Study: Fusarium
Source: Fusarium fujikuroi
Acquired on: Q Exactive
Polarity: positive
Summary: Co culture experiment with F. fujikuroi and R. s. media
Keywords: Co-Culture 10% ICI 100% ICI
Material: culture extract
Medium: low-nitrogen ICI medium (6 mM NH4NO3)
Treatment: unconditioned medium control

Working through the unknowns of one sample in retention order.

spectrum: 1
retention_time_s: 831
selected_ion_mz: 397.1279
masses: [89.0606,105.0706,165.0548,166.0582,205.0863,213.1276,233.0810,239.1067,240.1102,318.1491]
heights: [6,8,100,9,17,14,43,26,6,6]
annotation: ["C4H9O2+","C8H9+","C9H9O3+",null,"C12H13O3+","C15H17O+","C13H13O4+","C16H15O2+",null,null]
Annotation: Ion C22H21O7+, likely [M+H]+ of C22H20O7; structure open. (p = 0.74).
Ranked candidates for C22H20O7 [M+H]+: CC=CC1=CC2=CC(=O)C(C)(OC(=O)c3c(C)cc(O)cc3OC)C(=O)C2=CO1 10% | none of these 90%

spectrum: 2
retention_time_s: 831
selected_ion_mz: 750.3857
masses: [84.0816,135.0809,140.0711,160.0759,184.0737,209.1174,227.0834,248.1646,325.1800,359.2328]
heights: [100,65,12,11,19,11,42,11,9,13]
annotation: ["C5H10N+","C9H11O+","C7H10NO2+","C10H10NO+","C9H12O4+•","C12H17O3+","C13H11N2O2+","C15H22NO2+","C21H25O3+",null]
Annotation: Tentative composition C43H52N5O7+. (p = 0.72)

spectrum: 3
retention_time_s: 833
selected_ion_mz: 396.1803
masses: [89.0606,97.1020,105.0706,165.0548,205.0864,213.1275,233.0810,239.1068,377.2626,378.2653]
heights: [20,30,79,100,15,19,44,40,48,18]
annotation: [null,"C7H13+","C8H9+","C9H9O3+","C12H13O3+","C15H17O+","C13H13O4+","C16H15O2+",null,null]
Annotation: Tentative composition C23H26NO5+. (p = 0.82)

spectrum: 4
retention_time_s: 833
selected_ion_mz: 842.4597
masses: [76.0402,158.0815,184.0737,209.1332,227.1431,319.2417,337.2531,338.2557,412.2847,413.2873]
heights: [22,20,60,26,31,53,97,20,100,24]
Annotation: Low-mass fragments fit 76.0402 C2H6NO2+. Formula: undetermined. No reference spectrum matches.

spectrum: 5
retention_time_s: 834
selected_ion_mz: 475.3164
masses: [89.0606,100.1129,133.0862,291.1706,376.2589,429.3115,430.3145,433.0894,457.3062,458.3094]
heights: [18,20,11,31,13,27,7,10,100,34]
annotation: [null,"C6H14N+",null,"C16H23N2O3+",null,"C26H41N2O3+ (CH2O2 lost)",null,null,"C27H41N2O4+ (H2O lost)",null]
Annotation: Tentative composition C27H43N2O5+. This spectrum alone may not be enough to confirm it. (p = 0.57)

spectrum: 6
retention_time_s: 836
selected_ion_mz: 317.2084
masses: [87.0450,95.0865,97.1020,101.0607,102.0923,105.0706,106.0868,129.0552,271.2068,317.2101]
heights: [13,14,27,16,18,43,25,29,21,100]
annotation: ["C4H7O2+","C7H11+","C7H13+","C5H9O2+",null,"C8H9+",null,"C6H9O3+",null,"precursor"]
Annotation: Tentative composition C18H30NaO3+. (p = 0.58).
Ranked candidates for C18H30O3 [M+Na]+: juvenile hormone I, CCC(=CCCC(C)=CC(=O)OC)CCC1OC1(C)CC 38% | CC(=O)OC1CC2C(C)(CCC3C(C)(C)CCCC32C)O1 4% | none of these 58%

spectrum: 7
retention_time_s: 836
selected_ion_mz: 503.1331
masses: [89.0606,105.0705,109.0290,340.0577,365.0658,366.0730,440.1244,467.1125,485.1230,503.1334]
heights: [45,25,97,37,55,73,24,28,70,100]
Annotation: Neutral losses: H2O to 485.1230, 2 H2O to 467.1125. Low-mass fragments fit 109.0290 C6H5O2+, 105.0705 C8H9+, 89.0606 C4H9O2+. Formula candidates: C20H27N2O11S+ 0.19. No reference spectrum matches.

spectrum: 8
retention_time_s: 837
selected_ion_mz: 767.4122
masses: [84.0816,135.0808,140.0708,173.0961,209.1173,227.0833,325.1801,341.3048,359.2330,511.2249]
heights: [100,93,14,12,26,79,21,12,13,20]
annotation: ["C5H10N+","C9H11O+","C7H10NO2+","C12H13O+","C12H17O3+","C13H11N2O2+",null,null,"C21H31N2O3+","C31H31N2O5+"]
Annotation: Tentative composition C43H55N6O7+. (p = 0.72)

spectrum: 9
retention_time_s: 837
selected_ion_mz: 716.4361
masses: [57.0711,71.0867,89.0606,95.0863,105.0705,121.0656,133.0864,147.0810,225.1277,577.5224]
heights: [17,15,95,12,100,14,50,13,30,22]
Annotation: Low-mass fragments fit 121.0656 C8H9O+, 105.0705 C8H9+, 95.0863 C7H11+, 89.0606 C4H9O2+, 71.0867 C5H11+. Formula candidates: C40H62NO10+ 0.29. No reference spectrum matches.

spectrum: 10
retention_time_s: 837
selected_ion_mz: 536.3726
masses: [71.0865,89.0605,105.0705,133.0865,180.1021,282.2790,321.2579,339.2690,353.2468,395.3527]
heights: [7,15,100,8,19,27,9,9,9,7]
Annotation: Formula candidates: C34H50NO4+ 0.56. If C34H50NO4+: main product ions: 353.2468 C24H33O2+, 339.2690 C24H35O+, 321.2579 C24H33+, 282.2790 C18H36NO+, 180.1021 C10H14NO2+, 105.0705 C8H9+, 71.0865 C5H11+. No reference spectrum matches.

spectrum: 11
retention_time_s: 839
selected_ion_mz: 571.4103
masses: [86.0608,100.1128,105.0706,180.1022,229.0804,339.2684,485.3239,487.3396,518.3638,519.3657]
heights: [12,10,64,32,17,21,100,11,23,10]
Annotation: Low-mass fragments fit 105.0706 C8H9+, 100.1128 C6H14N+, 86.0608 C4H8NO+. Formula: undetermined. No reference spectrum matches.

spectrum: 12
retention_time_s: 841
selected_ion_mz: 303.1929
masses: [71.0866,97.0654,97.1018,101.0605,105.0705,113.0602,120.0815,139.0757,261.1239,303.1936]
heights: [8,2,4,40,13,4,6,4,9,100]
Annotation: Low-mass fragments fit 105.0705 C8H9+, 101.0605 C5H9O2+, 97.1018 C7H13+, 97.0654 C6H9O+, 71.0866 C5H11+. Formula: undetermined. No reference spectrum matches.

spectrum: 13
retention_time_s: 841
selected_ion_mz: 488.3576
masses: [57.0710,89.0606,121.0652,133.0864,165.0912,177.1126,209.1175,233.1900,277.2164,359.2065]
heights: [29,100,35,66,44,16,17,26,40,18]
annotation: ["C4H9+ from *C(C)(C)C",null,"C8H9O+",null,"C10H13O2+",null,"C12H17O3+","C16H25O+ from *CCOc1ccc(C(C)(C)CC(C)(C)C)cc1",null,"C18H31O7+ from *c1ccc(OCCOCCOCCOCCOCCOCCO)cc1"]
Annotation: [M+NH4]+ of C26H46O7, probably CC(C)(C)CC(C)(C)c1ccc(OCCOCCOCCOCCOCCOCCO)cc1. Class: Benzene and substituted derivatives. (p = 0.77).
Ranked candidates for C26H46O7 [M+NH4]+: CC(C)(C)CC(C)(C)c1ccc(OCCOCCOCCOCCOCCOCCO)cc1 77% | none of these 23%

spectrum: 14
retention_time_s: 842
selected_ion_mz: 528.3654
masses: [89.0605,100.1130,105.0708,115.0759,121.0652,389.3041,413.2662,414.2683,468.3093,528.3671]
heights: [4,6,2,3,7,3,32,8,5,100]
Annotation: Tentative composition C32H50NO5+. This scan alone may not settle the call.

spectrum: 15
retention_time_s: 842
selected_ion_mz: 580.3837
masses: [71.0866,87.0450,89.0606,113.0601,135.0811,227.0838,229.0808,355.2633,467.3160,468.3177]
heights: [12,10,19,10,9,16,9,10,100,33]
annotation: ["C5H11+","C4H7O2+",null,"C6H9O2+","C9H11O+",null,null,"C24H35O2+","C30H43O4+",null]
Annotation: Tentative composition C32H54NO8+. This scan alone may not settle the call. (p = 0.76)

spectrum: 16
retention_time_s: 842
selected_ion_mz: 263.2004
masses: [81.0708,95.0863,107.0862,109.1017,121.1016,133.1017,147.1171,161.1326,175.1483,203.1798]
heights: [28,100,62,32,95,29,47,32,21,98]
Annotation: Neutral losses: C2H4O2 to 203.1798. Formula candidates: C17H27O2+ 0.86. If C17H27O2+: fragment formulas: 203.1798 C15H23+, 175.1483 C13H19+, 161.1326 C12H17+, 147.1171 C11H15+, 133.1017 C10H13+, 121.1016 C9H13+, 109.1017 C8H13+, 107.0862 C8H11+, 95.0863 C7H11+, 81.0708 C6H9+. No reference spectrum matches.

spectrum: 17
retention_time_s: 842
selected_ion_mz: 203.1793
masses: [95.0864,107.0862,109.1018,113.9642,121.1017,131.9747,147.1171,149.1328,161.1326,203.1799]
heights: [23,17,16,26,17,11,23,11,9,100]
annotation: ["C7H11+","C8H11+ (C7H12 lost)","C8H13+ (C7H10 lost)",null,"C9H13+ (C6H10 lost)",null,"C11H15+ (C4H8 lost)","C11H17+ (C4H6 lost)","C12H17+ (C3H6 lost)","precursor"]
Annotation: Ion formula C15H23+; adduct and structure open. (p = 1.00)

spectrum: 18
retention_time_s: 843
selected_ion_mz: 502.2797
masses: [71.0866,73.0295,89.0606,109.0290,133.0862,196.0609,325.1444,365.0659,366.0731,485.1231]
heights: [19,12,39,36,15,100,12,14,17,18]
annotation: ["C5H11+","C3H5O2+",null,"C6H5O2+",null,"C9H10NO4+","C20H21O4+",null,null,null]
Annotation: Tentative composition C28H40NO7+. This spectrum alone may not be enough to confirm it. (p = 0.59)

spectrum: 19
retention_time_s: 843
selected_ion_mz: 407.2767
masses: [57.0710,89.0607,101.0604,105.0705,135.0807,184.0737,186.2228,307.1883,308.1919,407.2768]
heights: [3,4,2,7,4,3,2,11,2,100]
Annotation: Low-mass fragments fit 105.0705 C8H9+, 101.0604 C5H9O2+, 89.0607 C4H9O2+, 57.0710 C4H9+. Formula: undetermined. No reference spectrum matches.

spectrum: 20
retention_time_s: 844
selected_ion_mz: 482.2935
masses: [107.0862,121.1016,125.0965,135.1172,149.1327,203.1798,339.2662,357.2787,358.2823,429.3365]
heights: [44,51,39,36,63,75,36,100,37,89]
annotation: ["C8H11+","C9H13+","C8H13O+","C10H15+","C11H17+","C15H23+",null,"C24H37O2+",null,null]
Annotation: Tentative composition C26H44NO5S+. (p = 0.82)

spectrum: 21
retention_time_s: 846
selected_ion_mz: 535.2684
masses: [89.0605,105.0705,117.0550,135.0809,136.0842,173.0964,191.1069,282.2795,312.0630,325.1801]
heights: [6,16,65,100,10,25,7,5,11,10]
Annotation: Low-mass fragments fit 117.0550 C5H9O3+, 105.0705 C8H9+, 89.0605 C4H9O2+. Formula: undetermined. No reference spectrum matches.

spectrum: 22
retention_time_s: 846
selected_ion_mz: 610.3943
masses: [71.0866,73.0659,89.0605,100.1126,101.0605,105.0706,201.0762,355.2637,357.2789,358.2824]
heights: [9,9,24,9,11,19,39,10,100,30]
annotation: ["C5H11+","C4H9O+",null,null,"C5H9O2+","C8H9+","C9H13O5+","C24H35O2+","C24H37O2+",null]
Annotation: Tentative composition C33H56NO9+. (p = 0.65)

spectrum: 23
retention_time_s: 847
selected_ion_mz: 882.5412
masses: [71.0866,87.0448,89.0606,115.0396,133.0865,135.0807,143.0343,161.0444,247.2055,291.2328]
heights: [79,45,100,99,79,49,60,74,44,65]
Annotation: Low-mass fragments fit 133.0865 C6H13O3+, 115.0396 C5H7O3+, 89.0606 C4H9O2+, 87.0448 C4H7O2+, 71.0866 C5H11+. Formula: undetermined. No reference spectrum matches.

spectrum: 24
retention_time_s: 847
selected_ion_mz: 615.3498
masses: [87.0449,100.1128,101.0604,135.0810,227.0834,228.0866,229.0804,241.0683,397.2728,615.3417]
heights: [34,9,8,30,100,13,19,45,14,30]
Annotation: Low-mass fragments fit 101.0604 C5H9O2+, 100.1128 C6H14N+, 87.0449 C4H7O2+. Formula: undetermined. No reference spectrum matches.

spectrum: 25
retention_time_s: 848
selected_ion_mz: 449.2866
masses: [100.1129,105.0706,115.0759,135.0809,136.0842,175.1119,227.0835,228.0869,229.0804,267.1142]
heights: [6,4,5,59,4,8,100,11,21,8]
annotation: [null,null,"C6H11O2+","C9H11O+",null,"C12H15O+",null,null,null,null]
Annotation: [M+Na]+ of C24H42O6, probably CC(C)(C)CC(C)(C)c1ccc(OCCOCCOCCOCCOCCO)cc1. Class: Benzene and substituted derivatives. This ion alone may not settle the call. (p = 0.70)

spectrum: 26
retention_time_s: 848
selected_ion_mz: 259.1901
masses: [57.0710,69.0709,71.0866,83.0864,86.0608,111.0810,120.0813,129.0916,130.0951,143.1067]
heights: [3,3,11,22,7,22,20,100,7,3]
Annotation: Formula candidates: C14H27O4+ 0.72. Top candidate: [M+H]+ of C14H26O4. If C14H27O4+: fragment formulas: 129.0916 C7H13O2+, 111.0810 C7H11O+, 83.0864 C6H11+, 71.0866 C5H11+. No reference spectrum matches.

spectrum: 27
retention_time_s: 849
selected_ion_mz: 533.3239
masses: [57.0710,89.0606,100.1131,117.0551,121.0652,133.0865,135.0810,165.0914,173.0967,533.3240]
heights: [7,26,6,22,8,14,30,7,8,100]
annotation: ["C4H9+",null,"C6H14N+","C5H9O3+","C8H9O+",null,"C9H11O+","C10H13O2+","C12H13O+","precursor"]
Annotation: Tentative composition C29H45N2O7+. This ion alone may not settle the call. (p = 0.51)

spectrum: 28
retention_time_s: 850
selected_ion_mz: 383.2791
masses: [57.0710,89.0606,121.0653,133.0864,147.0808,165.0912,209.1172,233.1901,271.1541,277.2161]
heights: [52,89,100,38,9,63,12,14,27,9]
annotation: ["C4H9+ from *C(C)(C)C",null,"C8H9O+",null,"C10H11O+","C10H13O2+","C12H17O3+","C16H25O+ from *CCOc1ccc(C(C)(C)CC(C)(C)C)cc1","C14H23O5+ from *c1ccc(OCCOCCOCCOCCO)cc1","C18H29O2+ from *CCOCCOc1ccc(C(C)(C)CC(C)(C)C)cc1"]
Annotation: [M+H]+ of C22H38O5, probably Triton X-45(n=4), CC(C)(C)CC(C)(C)c1ccc(OCCOCCOCCOCCO)cc1. Class: Benzene and substituted derivatives. (p = 0.76).
Ranked candidates for C22H38O5 [M+H]+: Triton X-45(n=4), CC(C)(C)CC(C)(C)c1ccc(OCCOCCOCCOCCO)cc1 76% | none of these 24%

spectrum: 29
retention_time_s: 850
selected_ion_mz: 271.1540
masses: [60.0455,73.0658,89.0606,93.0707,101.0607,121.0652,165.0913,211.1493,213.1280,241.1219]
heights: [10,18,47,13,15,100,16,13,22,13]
annotation: [null,"C4H9O+","C4H9O2+","C7H9+","C5H9O2+","C8H9O+","C10H13O2+",null,null,null]
Annotation: Tentative composition C14H23O5+. May be an in-source fragment. (p = 0.83)

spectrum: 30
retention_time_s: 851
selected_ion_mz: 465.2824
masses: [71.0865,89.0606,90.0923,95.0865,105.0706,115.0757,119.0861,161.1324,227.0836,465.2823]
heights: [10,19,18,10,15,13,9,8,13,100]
annotation: ["C5H11+",null,null,"C7H11+","C8H9+","C6H11O2+","C9H11+","C12H17+",null,"precursor"]
Annotation: Ion C24H42NaO7+, likely [M+Na]+ of C24H42O7; structure open. This ion alone may not settle the call. (p = 0.89)
